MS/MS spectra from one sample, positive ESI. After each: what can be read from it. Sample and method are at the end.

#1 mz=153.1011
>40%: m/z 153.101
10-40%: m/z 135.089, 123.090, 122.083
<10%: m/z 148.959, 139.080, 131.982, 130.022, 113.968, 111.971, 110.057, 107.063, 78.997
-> Composition C8H13N2O+; not identified further. This scan alone may not settle the call. tR 13.0 min.

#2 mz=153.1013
>40%: m/z 153.101 [C8H13N2O+ (precursor)]
10-40%: m/z 135.091 [C8H11N2+], 123.091 [C7H11N2+]
<10%: m/z 145.048, 136.096, 135.921, 134.062, 131.976, 128.945, 127.009, 124.090, 122.084, 113.072 [C5H9N2O+], 112.073, 109.045, 108.080 [C7H10N+], 99.045, 82.063 [C5H8N+]
-> C8H13N2O+; most likely C8H12N2O as [M+H]+. No structure assigned. This scan alone may not settle the call. tR 13.0 min.
Candidates for C8H12N2O [M+H]+, with the chance of each: 2-(3,6-dimethylpyrazin-2-yl)ethanol, Cc1cnc(C)c(CCO)n1, p=30%; 2-(5,6-dimethylpyrazin-2-yl)ethanol, Cc1ncc(CCO)nc1C, p=6%; Cc1cnc(CCO)c(C)n1 (in silico), p=5%; not listed, p=59%

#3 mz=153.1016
>40%: m/z 153.101 [C8H13N2O+ (precursor)]
10-40%: m/z 135.090 [C8H11N2+], 123.090 [C7H11N2+]
<10%: m/z 138.082, 137.017, 131.028, 130.965, 128.109, 128.023, 126.035, 124.001, 122.077, 118.006, 115.957, 111.965, 110.059 [C6H8NO+], 108.080 [C7H10N+], 96.041
-> C8H13N2O+; most likely C8H12N2O as [M+H]+. No structure assigned. tR 13.0 min.
Candidates for C8H12N2O [M+H]+, with the chance of each: 3-methyl-2,3,3a,4,5,6-hexahydroindazol-7-one, CC1NN=C2C(=O)CCCC21, p=7%; (2,5-dimethyl-6-methylidene-1H-pyrazin-3-yl)methanol, C=C1NC(C)=C(CO)N=C1C, p=6%; not listed, p=87%

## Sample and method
Organism listed for the study: Escherichia coli
Mass spectrometer: maXis 4G
Material: culture supernatant
Medium: tryptic soy broth
Extract: solid-phase extraction, methanol eluate
Data set: AMG Bloom Attack
Keywords: bacteria, cultures, bloom
